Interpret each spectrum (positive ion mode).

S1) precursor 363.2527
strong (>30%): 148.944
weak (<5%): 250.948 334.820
Ion formula probably C22H35O4+. Much of the strong signal is not assigned to this ion. tR 55.9 min.

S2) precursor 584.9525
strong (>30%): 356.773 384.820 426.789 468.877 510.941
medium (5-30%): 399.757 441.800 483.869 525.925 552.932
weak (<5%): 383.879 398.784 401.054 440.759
Likely inorganic or metal-containing ion. (p = 0.65). tR 55.9 min.

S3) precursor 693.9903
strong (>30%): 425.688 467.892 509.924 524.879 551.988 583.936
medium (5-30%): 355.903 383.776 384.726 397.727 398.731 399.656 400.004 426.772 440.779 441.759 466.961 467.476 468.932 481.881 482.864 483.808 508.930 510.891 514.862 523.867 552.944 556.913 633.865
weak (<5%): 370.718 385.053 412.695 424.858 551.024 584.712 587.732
Likely inorganic or metal-containing ion. (p = 0.65). tR 55.9 min.

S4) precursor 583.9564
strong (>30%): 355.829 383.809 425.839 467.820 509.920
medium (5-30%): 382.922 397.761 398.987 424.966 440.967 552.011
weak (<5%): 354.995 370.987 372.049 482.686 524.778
Likely inorganic or metal-containing ion. (p = 0.65). tR 55.9 min.

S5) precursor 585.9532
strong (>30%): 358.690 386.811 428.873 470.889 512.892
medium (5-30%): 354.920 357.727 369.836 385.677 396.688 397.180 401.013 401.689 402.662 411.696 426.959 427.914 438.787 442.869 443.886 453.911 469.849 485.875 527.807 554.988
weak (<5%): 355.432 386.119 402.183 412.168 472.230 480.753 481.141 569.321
Likely inorganic or metal-containing ion. (p = 0.65). tR 55.9 min.

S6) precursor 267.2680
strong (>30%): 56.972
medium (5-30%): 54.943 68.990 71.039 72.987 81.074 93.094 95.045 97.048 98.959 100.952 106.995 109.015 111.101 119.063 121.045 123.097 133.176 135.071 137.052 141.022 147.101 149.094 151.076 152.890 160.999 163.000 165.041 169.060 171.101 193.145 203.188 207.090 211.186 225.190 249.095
Unassigned. tR 55.9 min.

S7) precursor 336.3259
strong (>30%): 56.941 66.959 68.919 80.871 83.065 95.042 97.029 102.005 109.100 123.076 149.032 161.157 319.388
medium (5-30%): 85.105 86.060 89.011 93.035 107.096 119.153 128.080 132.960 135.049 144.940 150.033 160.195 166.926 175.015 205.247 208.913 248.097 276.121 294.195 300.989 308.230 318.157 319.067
Ion formula probably C22H42NO+. tR 55.9 min.

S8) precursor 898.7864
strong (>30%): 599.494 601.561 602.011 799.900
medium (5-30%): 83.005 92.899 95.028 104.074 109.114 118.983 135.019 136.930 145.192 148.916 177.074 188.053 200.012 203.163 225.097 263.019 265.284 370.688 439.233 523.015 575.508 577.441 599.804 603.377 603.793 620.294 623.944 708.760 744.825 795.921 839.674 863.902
The ion is C57H104NO6+. Much of the strong signal is not assigned to this ion. tR 55.9 min.

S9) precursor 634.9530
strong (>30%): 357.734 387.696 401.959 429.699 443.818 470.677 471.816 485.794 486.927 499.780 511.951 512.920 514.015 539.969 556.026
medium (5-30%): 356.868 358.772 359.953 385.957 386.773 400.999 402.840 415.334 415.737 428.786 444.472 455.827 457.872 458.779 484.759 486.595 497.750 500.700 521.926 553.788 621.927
Likely inorganic or metal-containing ion. (p = 0.65). tR 55.9 min.

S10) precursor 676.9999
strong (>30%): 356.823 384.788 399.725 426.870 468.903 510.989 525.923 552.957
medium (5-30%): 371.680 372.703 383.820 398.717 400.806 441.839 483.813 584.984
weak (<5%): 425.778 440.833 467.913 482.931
Likely inorganic or metal-containing ion. (p = 0.65). tR 55.9 min.

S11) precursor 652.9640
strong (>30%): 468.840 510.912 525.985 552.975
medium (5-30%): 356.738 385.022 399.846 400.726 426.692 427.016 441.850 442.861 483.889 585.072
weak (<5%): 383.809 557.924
Likely inorganic or metal-containing ion. (p = 0.65). tR 55.9 min.

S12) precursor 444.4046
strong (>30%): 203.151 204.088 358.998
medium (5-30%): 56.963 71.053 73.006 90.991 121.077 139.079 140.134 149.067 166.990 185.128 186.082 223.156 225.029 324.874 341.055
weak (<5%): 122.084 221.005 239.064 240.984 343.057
Ion formula probably C26H54NO4+. Much of the strong signal is not assigned to this ion. tR 55.9 min.

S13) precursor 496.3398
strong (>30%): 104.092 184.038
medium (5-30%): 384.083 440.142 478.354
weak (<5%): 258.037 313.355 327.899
Ion formula probably C24H51NO7P+. This scan alone may not settle the call. tR 55.9 min.

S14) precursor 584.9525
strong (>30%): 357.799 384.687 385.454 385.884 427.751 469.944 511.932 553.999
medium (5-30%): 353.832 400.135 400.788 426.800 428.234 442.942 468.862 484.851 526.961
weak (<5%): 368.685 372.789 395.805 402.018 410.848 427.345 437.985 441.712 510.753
Likely inorganic or metal-containing ion. (p = 0.65). tR 56.0 min.

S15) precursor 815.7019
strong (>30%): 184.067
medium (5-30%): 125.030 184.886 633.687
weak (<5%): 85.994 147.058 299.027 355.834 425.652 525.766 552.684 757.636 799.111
Ion formula probably C47H96N2O6P+. Much of the strong signal is not assigned to this ion. tR 56.0 min.

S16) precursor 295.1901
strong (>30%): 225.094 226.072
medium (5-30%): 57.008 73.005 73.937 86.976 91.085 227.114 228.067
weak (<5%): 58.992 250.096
Ion formula probably C17H27O4+. This ion alone may not settle the call. Much of the strong signal is not assigned to this ion. tR 56.0 min.

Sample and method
Source: Homo sapiens
MS platform: Orbitrap Eclipse
Study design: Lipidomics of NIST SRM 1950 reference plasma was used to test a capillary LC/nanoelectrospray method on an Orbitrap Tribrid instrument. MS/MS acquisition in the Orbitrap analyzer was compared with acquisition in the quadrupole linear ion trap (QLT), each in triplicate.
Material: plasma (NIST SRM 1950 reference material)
Method: MS/MS in quadrupole linear ion trap
Study: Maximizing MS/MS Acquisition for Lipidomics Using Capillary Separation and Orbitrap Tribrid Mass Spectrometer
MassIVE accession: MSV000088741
